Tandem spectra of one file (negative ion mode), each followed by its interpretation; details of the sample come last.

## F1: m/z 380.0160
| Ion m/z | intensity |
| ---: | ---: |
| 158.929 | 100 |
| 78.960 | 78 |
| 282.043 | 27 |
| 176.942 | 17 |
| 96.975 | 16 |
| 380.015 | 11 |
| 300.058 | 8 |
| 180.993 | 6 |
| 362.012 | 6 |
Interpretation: Likely formula C8H17NO12P2 ([M-H]-, ion C8H16NO12P2-). Much of the strong signal is not assigned to this ion. Eluted at 7.5 min.

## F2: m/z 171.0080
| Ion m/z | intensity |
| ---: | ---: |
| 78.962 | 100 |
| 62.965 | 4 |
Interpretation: Best ion formula, uncertain: C10H3O3-. May be an in-source fragment. Much of the strong signal is not assigned to this ion. Eluted at 7.5 min.

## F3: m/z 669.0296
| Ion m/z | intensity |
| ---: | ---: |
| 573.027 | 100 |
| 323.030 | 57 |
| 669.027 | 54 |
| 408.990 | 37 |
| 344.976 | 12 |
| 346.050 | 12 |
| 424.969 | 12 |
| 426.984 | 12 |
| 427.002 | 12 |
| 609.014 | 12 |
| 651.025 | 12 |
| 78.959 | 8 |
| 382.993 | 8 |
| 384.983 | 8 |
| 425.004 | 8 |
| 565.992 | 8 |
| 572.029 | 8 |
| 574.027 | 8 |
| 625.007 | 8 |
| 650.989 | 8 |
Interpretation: Formula candidates: C22H22O22P- (94% of fragment height). Eluted at 7.5 min.

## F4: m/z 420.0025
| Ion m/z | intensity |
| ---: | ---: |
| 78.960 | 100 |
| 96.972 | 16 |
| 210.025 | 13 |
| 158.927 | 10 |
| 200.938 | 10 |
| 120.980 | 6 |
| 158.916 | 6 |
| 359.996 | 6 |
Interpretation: Likely inorganic or metal-containing ion. Eluted at 7.5 min.

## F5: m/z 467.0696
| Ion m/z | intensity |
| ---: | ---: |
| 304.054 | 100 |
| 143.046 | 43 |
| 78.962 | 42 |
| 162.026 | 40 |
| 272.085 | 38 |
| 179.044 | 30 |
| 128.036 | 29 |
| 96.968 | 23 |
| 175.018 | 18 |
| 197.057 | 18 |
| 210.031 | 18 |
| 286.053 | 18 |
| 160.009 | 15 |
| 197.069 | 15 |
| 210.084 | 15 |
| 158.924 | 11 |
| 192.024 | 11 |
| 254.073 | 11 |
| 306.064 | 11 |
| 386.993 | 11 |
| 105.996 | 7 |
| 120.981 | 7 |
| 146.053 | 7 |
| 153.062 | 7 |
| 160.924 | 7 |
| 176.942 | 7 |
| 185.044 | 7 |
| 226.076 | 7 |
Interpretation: Best ion formula, uncertain: C15H20N2O13P-. Another ion of the same compound would help confirm this. Eluted at 7.6 min.
Assigned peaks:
- 306.064: C14H12NO7-
- 210.031: C9H9NO3P-
- 197.069: C5H14N2O4P-
- 197.057: C8H9N2O4-
- 160.009: CH6NO8-
- 143.046: C5H7N2O3-
- 128.036: C5H6NO3-

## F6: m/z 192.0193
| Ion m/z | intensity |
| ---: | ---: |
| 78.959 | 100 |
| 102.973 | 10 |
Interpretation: Likely formula C4H8N3O4P ([M-H]-, ion C4H7N3O4P-). Eluted at 7.6 min.
Assigned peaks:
- 78.959: O3P-
Chance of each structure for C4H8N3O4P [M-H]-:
- Phosphocreatinine, CN1CC(=O)NC1=NP(=O)(O)O (0.21)
- other (0.79)

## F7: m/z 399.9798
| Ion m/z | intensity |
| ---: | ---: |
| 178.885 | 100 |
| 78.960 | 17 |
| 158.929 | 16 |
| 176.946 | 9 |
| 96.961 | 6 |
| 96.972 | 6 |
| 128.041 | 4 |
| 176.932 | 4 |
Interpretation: Likely inorganic or metal-containing ion. Eluted at 7.6 min.

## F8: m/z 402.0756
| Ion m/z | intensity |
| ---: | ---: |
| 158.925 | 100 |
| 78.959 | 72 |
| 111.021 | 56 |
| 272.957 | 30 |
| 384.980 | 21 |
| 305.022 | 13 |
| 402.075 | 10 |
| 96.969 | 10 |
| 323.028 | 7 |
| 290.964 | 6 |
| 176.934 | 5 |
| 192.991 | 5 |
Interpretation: Likely inorganic or metal-containing ion. The spectrum may be mixed. Eluted at 7.6 min.

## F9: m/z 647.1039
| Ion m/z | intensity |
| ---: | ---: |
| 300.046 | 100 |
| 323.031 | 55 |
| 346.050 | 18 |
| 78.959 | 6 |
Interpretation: Formula candidates: C25H28O18P- (100% of fragment height). Eluted at 7.7 min.

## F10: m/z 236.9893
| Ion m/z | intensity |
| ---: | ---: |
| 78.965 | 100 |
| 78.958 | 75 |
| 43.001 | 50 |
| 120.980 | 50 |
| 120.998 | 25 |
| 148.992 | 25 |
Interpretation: Likely inorganic or metal-containing ion. Eluted at 7.7 min.

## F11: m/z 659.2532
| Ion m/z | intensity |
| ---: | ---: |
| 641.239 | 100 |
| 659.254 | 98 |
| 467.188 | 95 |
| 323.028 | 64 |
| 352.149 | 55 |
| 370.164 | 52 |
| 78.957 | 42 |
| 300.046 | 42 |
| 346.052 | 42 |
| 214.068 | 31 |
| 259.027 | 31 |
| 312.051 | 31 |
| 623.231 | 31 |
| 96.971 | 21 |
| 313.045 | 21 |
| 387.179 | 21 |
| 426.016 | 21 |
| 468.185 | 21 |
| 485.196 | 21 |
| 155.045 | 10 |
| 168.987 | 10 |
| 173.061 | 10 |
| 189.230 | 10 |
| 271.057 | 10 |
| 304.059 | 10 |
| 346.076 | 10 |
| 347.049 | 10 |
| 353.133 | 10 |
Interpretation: Mass differences fit 2 H2O to 623.231. Formula candidates: C33H41FN2O9P- (89% of fragment height); C34H41ClFN2O8- (89% of fragment height). Eluted at 7.8 min.

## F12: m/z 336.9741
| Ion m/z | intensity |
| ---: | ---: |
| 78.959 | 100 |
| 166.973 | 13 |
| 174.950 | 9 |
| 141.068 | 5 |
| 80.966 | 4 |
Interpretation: Likely inorganic or metal-containing ion. Eluted at 7.8 min.

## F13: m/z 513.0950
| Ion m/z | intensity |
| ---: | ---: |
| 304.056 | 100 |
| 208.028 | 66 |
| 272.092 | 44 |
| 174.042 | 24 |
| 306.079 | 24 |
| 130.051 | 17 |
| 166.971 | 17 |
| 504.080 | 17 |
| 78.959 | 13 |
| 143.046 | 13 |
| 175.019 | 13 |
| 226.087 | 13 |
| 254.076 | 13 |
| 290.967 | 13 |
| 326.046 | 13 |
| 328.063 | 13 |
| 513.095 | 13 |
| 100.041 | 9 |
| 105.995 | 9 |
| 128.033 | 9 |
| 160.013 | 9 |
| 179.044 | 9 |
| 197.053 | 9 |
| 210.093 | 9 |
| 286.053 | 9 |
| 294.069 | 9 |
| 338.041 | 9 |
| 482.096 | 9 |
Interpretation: Small ions: 100.041 C4H6NO2-. Formula candidates: C25H17ClF3N4O3- (92% of fragment height). Eluted at 7.9 min.

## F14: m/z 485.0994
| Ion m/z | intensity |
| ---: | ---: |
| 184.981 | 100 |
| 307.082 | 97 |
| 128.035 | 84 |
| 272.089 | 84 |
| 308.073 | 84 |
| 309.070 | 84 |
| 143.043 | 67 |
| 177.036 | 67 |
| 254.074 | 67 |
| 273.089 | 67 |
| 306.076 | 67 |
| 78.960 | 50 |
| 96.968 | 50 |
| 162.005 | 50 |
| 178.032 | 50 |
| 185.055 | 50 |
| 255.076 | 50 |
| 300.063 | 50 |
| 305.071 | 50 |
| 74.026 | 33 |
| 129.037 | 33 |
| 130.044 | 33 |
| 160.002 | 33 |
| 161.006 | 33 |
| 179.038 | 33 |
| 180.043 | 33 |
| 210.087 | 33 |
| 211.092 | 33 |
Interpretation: Mass differences fit C6H8O6 to 309.070. Small ions: 74.026 C2H4NO2-. Often a marker: 74.026 (glycinate); isomers are possible. Eluted at 7.9 min.

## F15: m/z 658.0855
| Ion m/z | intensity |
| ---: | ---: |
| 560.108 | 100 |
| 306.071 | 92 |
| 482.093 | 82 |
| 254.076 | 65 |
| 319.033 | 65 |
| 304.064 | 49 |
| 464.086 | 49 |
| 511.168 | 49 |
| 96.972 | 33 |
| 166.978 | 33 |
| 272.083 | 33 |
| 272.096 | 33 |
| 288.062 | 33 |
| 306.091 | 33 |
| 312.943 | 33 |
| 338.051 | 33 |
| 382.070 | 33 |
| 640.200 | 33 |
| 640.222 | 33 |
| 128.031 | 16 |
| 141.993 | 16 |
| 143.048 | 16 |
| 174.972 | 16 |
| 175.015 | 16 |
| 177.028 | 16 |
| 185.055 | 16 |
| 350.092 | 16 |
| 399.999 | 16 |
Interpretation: Mass differences fit H3PO4 to 560.108. Eluted at 7.9 min.

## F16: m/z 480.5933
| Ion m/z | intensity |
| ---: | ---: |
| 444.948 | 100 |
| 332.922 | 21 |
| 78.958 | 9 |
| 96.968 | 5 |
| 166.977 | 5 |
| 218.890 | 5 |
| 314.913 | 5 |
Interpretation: Likely inorganic or metal-containing ion. The spectrum may be mixed. Eluted at 7.9 min.

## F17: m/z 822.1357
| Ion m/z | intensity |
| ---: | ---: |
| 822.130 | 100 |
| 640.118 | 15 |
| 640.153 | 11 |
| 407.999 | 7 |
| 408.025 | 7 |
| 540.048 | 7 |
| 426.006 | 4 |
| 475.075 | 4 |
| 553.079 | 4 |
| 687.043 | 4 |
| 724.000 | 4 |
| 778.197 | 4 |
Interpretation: Best ion formula, uncertain: C24H39N7O17P3S-. Eluted at 8.0 min.
Chance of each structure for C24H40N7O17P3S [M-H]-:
- Propionyl-CoA, CCC(=O)SCCNC(=O)CCNC(=O)C(O)C(C)(C)COP(=O)(O)OP(=O)(O)OCC1OC(n2cnc3c(N)ncnc32)C(O)C1OP(=O)(O)O (0.30)
- other (0.70)

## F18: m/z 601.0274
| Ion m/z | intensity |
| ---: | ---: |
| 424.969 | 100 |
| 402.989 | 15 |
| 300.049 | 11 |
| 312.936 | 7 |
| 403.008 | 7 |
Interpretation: Likely inorganic or metal-containing ion. The spectrum may be mixed. Eluted at 8.0 min.

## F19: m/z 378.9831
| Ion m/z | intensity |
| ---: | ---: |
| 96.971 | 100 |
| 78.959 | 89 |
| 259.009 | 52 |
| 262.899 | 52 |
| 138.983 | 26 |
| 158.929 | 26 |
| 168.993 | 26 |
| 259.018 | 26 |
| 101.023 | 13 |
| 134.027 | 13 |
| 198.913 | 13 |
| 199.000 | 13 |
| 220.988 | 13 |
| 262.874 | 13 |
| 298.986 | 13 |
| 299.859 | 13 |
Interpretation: Likely formula C6H16O13P2 ([M+Na-2H]-, ion C6H14NaO13P2-). Another ion of the same compound would help confirm this. Eluted at 8.0 min.
Assigned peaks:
- 262.899: H2NaO11P2-
- 259.018: C4H13NaO9P-
- 96.971: H2O4P-
- 78.959: O3P-

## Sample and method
Sample origin: Homo sapiens
Mass spectrometer: ABI Sciex 6600 TripleTOF
Sample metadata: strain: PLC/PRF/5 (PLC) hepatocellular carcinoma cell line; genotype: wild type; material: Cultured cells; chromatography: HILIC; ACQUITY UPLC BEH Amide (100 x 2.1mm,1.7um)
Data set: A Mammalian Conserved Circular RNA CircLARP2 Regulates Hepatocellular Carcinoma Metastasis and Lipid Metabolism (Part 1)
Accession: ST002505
